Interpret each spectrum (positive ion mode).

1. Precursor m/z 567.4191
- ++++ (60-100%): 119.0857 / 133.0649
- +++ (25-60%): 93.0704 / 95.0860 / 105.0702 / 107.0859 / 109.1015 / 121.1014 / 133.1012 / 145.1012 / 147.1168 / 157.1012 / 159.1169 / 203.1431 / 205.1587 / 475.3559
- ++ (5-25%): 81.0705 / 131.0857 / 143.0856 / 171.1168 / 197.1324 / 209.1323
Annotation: Tentatively 4'-hydroxyechinenone, CC(C=CC=C(C)C=CC1=C(C)C(=O)CCC1(C)C)=CC=CC=C(C)C=CC=C(C)C=CC1=C(C)C(O)CCC1(C)C or a related isomer (C40H54O2, [M+H]+). Class: Prenol lipids. Estimated probability 0.51. Elutes at 722 s.
Ranked candidates for C40H54O2 [M+H]+: 3'-Hydroxyechinenone, CC(C=CC=C(C)C=CC1=C(C)CC(O)CC1(C)C)=CC=CC=C(C)C=CC=C(C)C=CC1=C(C)C(=O)CCC1(C)C, p=0.17; 4'-hydroxyechinenone, CC(C=CC=C(C)C=CC1=C(C)C(=O)CCC1(C)C)=CC=CC=C(C)C=CC=C(C)C=CC1=C(C)C(O)CCC1(C)C, p=0.10; CC(C=CC=C(C)C=CC1=C(C)C(=O)CCC1(C)C)=CC=CC=C(C)C=CC=C(C)C=CC1=C(C)CCC(O)C1(C)C, p=0.04; something else, p=0.69
Assigned peaks: 81.0705: C6H9+; 93.0704: C7H9+; 95.0860: C7H11+; 105.0702: C8H9+; 107.0859: C8H11+; 109.1015: C8H13+; 119.0857: C9H11+; 121.1014: C9H13+; 131.0857: C10H11+; 133.0649: C9H9O+; 133.1012: C10H13+; 143.0856: C11H11+; 145.1012: C11H13+; 147.1168: C11H15+; 157.1012: C12H13+; 159.1169: C12H15+; 171.1168: C13H15+; 197.1324: C15H17+; 203.1431: C14H19O+; 205.1587: C14H21O+; 209.1323: C16H17+

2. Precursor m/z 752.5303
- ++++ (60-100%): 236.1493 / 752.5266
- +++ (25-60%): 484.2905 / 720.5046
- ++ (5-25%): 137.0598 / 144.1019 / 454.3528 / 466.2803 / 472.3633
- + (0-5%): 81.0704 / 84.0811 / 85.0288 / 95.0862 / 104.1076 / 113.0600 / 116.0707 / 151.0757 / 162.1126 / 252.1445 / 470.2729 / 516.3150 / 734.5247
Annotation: Losses from the precursor: CH4O to 720.5046. Formula candidates: C42H74NO10+, score 0.88. If right, neutral C42H73NO10, [M+H]+. Assuming C42H74NO10+: main product ions: 720.5046 C41H70NO9+, 484.2905 C25H42NO8+, 472.3633 C26H50NO6+, 466.2803 C25H40NO7+, 454.3528 C26H48NO5+, 236.1493 C10H22NO5+, 162.1126 C7H16NO3+, 144.1019 C7H14NO2+, 137.0598 C8H9O2+. Elutes at 726 s.

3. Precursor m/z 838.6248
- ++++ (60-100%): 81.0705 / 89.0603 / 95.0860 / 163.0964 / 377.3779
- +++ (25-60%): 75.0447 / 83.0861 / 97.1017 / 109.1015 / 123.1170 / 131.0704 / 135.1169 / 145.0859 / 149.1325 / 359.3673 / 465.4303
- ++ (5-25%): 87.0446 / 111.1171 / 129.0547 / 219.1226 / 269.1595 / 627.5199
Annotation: Tentative composition C42H89NNaO13+. Another ion of the same compound would help confirm this. Estimated probability 0.67. Elutes at 730 s.
Assigned peaks: 75.0447: C3H7O2+; 81.0705: C6H9+; 83.0861: C6H11+; 87.0446: C4H7O2+; 89.0603: C4H9O2+; 95.0860: C7H11+; 97.1017: C7H13+; 109.1015: C8H13+; 111.1171: C8H15+; 123.1170: C9H15+; 129.0547: C6H9O3+; 131.0704: C6H11O3+; 135.1169: C10H15+; 145.0859: C7H13O3+; 149.1325: C11H17+; 163.0964: C7H15O4+; 219.1226: C10H19O5+; 269.1595: C11H25O7+; 359.3673: C26H47+; 377.3779: C26H49O+; 465.4303: C28H58NaO3+; 627.5199: C35H72NaO7+

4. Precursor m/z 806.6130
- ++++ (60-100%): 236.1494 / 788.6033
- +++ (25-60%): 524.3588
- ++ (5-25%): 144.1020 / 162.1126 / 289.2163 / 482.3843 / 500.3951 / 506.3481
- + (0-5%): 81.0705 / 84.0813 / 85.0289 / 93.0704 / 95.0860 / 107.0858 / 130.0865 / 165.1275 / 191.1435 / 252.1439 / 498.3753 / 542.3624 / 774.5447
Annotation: Losses from the precursor: H2O to 788.6033. Fragments with one fitting formula: 162.1126 C7H16NO3+, 144.1020 C7H14NO2+. Elutes at 734 s.

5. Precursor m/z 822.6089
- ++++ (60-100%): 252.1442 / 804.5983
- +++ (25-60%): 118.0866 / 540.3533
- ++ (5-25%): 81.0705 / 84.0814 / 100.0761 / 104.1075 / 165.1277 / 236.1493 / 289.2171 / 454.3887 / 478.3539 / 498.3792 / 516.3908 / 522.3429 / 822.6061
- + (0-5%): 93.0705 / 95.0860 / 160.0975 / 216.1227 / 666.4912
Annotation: Losses from the precursor: H2O to 804.5983. Fragments with one fitting formula: 165.1277 C11H17O+, 118.0866 C5H12NO2+, 104.1075 C5H14NO+, 100.0761 C5H10NO+, 84.0814 C5H10N+, 81.0705 C6H9+. Elutes at 735 s.

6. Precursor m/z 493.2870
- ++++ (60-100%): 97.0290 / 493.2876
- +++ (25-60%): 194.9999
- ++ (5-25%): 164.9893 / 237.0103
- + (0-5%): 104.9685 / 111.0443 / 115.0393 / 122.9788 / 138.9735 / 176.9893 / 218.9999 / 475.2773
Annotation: Fragments with one fitting formula: 97.0290 C5H5O2+. Formula candidates: C21H41N4O9+, score 0.31. Elutes at 737 s.

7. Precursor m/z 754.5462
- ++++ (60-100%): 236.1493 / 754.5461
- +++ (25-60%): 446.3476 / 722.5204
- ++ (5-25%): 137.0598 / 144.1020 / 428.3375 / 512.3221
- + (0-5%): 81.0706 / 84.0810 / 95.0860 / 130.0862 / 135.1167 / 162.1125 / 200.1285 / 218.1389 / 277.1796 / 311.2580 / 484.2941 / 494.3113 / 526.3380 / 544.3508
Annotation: Losses from the precursor: CH4O to 722.5204. Formula candidates: C42H76NO10+, score 0.86. If right, neutral C42H75NO10, [M+H]+. Assuming C42H76NO10+: main product ions: 722.5204 C41H72NO9+, 512.3221 C27H46NO8+, 494.3113 C27H44NO7+, 446.3476 C24H48NO6+, 428.3375 C24H46NO5+, 236.1493 C10H22NO5+, 162.1125 C7H16NO3+, 144.1020 C7H14NO2+, 137.0598 C8H9O2+. Elutes at 741 s.

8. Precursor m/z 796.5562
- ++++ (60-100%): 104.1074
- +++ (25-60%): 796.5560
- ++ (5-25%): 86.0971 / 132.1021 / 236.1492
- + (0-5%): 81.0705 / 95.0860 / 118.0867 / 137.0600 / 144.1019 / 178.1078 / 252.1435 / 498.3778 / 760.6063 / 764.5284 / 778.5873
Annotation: Fragments with one fitting formula: 132.1021 C6H14NO2+, 104.1074 C5H14NO+, 86.0971 C5H12N+. Possible markers: 104.1074 (choline). Elutes at 741 s.

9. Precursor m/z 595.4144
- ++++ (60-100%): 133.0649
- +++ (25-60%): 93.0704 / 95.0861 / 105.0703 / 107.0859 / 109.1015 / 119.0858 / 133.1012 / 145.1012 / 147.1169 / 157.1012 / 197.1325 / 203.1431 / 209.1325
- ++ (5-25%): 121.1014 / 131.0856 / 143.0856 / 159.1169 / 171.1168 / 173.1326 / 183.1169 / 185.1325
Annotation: Tentative composition C41H55O3+. Estimated probability 0.58. Elutes at 743 s.
Assigned peaks: 93.0704: C7H9+; 95.0861: C7H11+; 105.0703: C8H9+; 107.0859: C8H11+; 109.1015: C8H13+; 119.0858: C9H11+; 121.1014: C9H13+; 131.0856: C10H11+; 133.0649: C9H9O+; 133.1012: C10H13+; 143.0856: C11H11+; 145.1012: C11H13+; 147.1169: C11H15+; 157.1012: C12H13+; 159.1169: C12H15+; 171.1168: C13H15+; 173.1326: C13H17+; 183.1169: C14H15+; 185.1325: C14H17+; 197.1325: C15H17+; 203.1431: C14H19O+; 209.1325: C16H17+

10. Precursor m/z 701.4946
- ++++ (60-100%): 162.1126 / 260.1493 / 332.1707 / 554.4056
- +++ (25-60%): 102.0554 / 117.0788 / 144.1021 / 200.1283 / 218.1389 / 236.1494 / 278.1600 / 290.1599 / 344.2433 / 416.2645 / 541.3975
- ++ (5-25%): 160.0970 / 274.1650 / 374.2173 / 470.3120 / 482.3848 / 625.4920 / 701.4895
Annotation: Fragments with one fitting formula: 162.1126 C7H16NO3+, 160.0970 C7H14NO3+, 144.1021 C7H14NO2+, 102.0554 C4H8NO2+. Formula candidates: C37H69N2O10+, score 0.15. Elutes at 745 s.

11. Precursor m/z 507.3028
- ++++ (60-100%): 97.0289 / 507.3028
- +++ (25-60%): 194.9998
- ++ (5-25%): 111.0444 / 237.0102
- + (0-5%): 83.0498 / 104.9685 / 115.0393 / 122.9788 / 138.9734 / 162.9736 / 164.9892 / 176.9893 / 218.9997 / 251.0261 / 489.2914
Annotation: Fragments with one fitting formula: 111.0444 C6H7O2+, 97.0289 C5H5O2+. Formula candidates: C22H43N4O9+, score 0.33. Elutes at 749 s.

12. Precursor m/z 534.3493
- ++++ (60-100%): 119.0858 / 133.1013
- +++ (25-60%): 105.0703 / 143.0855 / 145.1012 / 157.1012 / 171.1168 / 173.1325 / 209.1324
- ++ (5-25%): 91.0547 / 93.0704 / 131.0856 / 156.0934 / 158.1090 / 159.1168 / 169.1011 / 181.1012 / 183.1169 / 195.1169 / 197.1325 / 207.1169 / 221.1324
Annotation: Fragments with one fitting formula: 173.1325 C13H17+, 171.1168 C13H15+, 169.1011 C13H13+, 159.1168 C12H15+, 157.1012 C12H13+, 145.1012 C11H13+, 143.0855 C11H11+, 133.1013 C10H13+, 131.0856 C10H11+, 119.0858 C9H11+, 105.0703 C8H9+, 93.0704 C7H9+, 91.0547 C7H7+. Formula candidates: C35H49ClNO+, score 0.13. Elutes at 753 s.

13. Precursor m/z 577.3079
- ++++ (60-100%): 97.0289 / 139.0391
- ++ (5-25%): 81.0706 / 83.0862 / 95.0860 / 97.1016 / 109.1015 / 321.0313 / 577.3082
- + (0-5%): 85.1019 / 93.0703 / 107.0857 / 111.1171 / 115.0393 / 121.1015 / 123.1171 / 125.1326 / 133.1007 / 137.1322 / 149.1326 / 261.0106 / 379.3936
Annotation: Fragments with one fitting formula: 139.0391 C7H7O3+, 109.1015 C8H13+, 97.1016 C7H13+, 97.0289 C5H5O2+, 95.0860 C7H11+, 83.0862 C6H11+, 81.0706 C6H9+. Formula candidates: C35H46O5P+, score 0.24. Elutes at 754 s.

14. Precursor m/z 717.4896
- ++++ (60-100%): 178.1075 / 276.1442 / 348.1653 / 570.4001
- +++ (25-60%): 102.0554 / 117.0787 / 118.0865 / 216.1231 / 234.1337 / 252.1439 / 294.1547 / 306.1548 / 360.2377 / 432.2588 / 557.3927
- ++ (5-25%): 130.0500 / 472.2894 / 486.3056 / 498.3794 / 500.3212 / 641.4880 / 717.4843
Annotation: Fragments with one fitting formula: 130.0500 C5H8NO3+, 118.0865 C5H12NO2+, 102.0554 C4H8NO2+. Formula candidates: C37H69N2O11+, score 0.14. Elutes at 755 s.

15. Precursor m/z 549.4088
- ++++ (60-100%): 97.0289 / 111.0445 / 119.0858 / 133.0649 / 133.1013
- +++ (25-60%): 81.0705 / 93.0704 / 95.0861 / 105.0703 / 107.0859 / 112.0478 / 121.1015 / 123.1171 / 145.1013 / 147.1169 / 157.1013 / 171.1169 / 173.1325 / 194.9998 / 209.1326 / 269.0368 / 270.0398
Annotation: Tentative composition C40H53O+. Class: Prenol lipids. Estimated probability 0.76. Elutes at 760 s.
Assigned peaks: 81.0705: C6H9+; 93.0704: C7H9+; 95.0861: C7H11+; 105.0703: C8H9+; 107.0859: C8H11+; 119.0858: C9H11+; 121.1015: C9H13+; 123.1171: C9H15+; 133.0649: C9H9O+; 133.1013: C10H13+; 145.1013: C11H13+; 147.1169: C11H15+; 157.1013: C12H13+; 171.1169: C13H15+; 173.1325: C13H17+; 209.1326: C16H17+

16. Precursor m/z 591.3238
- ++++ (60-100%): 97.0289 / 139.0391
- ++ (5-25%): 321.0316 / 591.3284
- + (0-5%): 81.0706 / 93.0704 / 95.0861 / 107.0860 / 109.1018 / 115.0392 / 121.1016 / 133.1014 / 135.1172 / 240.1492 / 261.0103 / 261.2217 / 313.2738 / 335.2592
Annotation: Fragments with one fitting formula: 139.0391 C7H7O3+, 97.0289 C5H5O2+. Formula candidates: C36H48O5P+, score 0.30. Elutes at 760 s.

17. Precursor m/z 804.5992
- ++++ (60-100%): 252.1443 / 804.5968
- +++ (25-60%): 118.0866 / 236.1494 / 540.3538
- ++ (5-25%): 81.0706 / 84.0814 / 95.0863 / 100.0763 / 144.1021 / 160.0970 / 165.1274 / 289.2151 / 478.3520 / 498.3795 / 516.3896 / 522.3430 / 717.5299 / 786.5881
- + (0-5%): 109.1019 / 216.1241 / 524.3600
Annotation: Losses from the precursor: H2O to 786.5881. Fragments with one fitting formula: 165.1274 C11H17O+, 160.0970 C7H14NO3+, 144.1021 C7H14NO2+, 118.0866 C5H12NO2+, 100.0763 C5H10NO+, 95.0863 C7H11+, 84.0814 C5H10N+, 81.0706 C6H9+. Elutes at 762 s.

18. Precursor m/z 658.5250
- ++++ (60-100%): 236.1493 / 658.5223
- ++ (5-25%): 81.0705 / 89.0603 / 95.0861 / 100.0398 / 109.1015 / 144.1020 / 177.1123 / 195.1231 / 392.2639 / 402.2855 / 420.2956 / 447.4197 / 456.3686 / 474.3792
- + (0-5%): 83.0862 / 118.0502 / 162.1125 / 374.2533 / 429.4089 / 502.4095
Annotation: Formula candidates: C37H72NO8+, score 0.87. Assuming C37H72NO8+: peaks explained: 502.4095 C28H56NO6+, 474.3792 C26H52NO6+, 456.3686 C26H50NO5+, 447.4197 C30H55O2+, 420.2956 C21H42NO7+, 402.2855 C21H40NO6+, 392.2639 C19H38NO7+, 374.2533 C19H36NO6+, 236.1493 C10H22NO5+, 195.1231 C8H19O5+, 162.1125 C7H16NO3+, 144.1020 C7H14NO2+, 118.0502 C4H8NO3+, 109.1015 C8H13+, 100.0398 C4H6NO2+, 95.0861 C7H11+, 83.0862 C6H11+, 81.0705 C6H9+. Elutes at 769 s.

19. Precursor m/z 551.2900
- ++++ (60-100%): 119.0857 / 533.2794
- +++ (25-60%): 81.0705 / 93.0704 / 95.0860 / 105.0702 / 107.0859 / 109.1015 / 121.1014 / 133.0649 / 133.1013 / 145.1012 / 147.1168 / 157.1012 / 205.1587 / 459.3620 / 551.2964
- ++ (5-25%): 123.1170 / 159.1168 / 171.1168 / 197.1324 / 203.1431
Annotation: Losses from the precursor: H2O to 533.2794. Fragments with one fitting formula: 171.1168 C13H15+, 159.1168 C12H15+, 157.1012 C12H13+, 147.1168 C11H15+, 145.1012 C11H13+, 133.1013 C10H13+, 123.1170 C9H15+, 121.1014 C9H13+, 119.0857 C9H11+, 109.1015 C8H13+, 107.0859 C8H11+, 105.0702 C8H9+, 95.0860 C7H11+, 93.0704 C7H9+, 81.0705 C6H9+. Elutes at 771 s.

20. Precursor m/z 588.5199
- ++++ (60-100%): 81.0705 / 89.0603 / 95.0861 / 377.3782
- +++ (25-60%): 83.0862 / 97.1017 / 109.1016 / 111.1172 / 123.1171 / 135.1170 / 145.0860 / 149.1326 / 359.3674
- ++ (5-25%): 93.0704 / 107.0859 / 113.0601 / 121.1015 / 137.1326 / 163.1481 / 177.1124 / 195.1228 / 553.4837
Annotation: C34H70NO6+; most likely C34H66O6 as [M+NH4]+. No structure assigned. Class: Glycerolipids. Estimated probability 0.87. Elutes at 773 s.
Assigned peaks: 81.0705: C6H9+; 83.0862: C6H11+; 93.0704: C7H9+; 95.0861: C7H11+; 97.1017: C7H13+; 107.0859: C8H11+; 109.1016: C8H13+; 111.1172: C8H15+; 113.0601: C6H9O2+; 121.1015: C9H13+; 123.1171: C9H15+; 135.1170: C10H15+; 137.1326: C10H17+; 145.0860: C7H13O3+; 149.1326: C11H17+; 163.1481: C12H19+; 195.1228: C8H19O5+; 553.4837: C34H65O5+ (loss of H2O + NH3)

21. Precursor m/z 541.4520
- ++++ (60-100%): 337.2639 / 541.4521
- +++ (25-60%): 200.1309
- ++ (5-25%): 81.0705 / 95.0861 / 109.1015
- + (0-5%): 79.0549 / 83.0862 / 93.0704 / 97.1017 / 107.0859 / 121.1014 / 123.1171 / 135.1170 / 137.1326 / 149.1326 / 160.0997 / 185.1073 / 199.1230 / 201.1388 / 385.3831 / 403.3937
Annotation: Tentatively Sandacrabin A, CC(C)=CCCC(C)=CCCC(C)=CCn1c(C=C(C)CCC=C(C)CCC=C(C)C)nc2cc(C)c(C)cc21 (C38H56N2, [M+H]+). Estimated probability 0.65. Elutes at 774 s.
Ranked candidates for C38H56N2 [M+H]+: Sandacrabin A, CC(C)=CCCC(C)=CCCC(C)=CCn1c(C=C(C)CCC=C(C)CCC=C(C)C)nc2cc(C)c(C)cc21, p=0.65; something else, p=0.35
Assigned peaks: 81.0705: C6H9+; 95.0861: C7H11+; 109.1015: C8H13+; 200.1309: C13H16N2+•; 337.2639: C23H33N2+; 541.4521: C38H57N2+ precursor

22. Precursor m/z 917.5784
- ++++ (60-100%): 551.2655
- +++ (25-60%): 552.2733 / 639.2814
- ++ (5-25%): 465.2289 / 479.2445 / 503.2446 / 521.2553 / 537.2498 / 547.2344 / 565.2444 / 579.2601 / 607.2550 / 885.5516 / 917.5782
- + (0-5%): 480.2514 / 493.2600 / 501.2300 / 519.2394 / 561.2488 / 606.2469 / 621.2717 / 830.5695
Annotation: Tentative composition C56H77N4O7+. Estimated probability 0.54. Elutes at 775 s.
Ranked candidates for C56H76N4O7 [M+H]+: C=Cc1c(C)c2cc3nc(c4c5nc(cc6[nH]c(cc1[nH]2)c(C)c6CC)C(C)=C5C(=O)OC4(OC)C(=O)OC)C(CCC(=O)OCC=C(C)CCCC(C)CCCC(C)CCCC(C)C)C3C, p=0.27; C=Cc1c2[nH]c(c1C)C=C1N=C(C(=C(O)C(=O)OC)C3=NC(=CC4=NC(=C2)C(C)=C4CC)C(C)=C3C(=O)OC)C(CCC(=O)OCC=C(C)CCCC(C)CCCC(C)CCCC(C)C)C1C, p=0.04; something else, p=0.69
Assigned peaks: 537.2498: C32H33N4O4+; 547.2344: C33H31N4O4+; 551.2655: C33H35N4O4+; 565.2444: C33H33N4O5+; 579.2601: C34H35N4O5+; 607.2550: C35H35N4O6+; 639.2814: C36H39N4O7+; 885.5516: C55H73N4O6+ (loss of CH4O); 917.5782: C56H77N4O7+ precursor

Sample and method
Source given for the study: environmental samples
Mass spectrometer: Q Exactive
Preparation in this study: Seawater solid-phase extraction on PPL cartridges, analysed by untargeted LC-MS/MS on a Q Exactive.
Material: coastal sea water DOM
Extract: PPL solid-phase extraction
Title: Coastla Survey from Algoa Bay South Africa
Keywords: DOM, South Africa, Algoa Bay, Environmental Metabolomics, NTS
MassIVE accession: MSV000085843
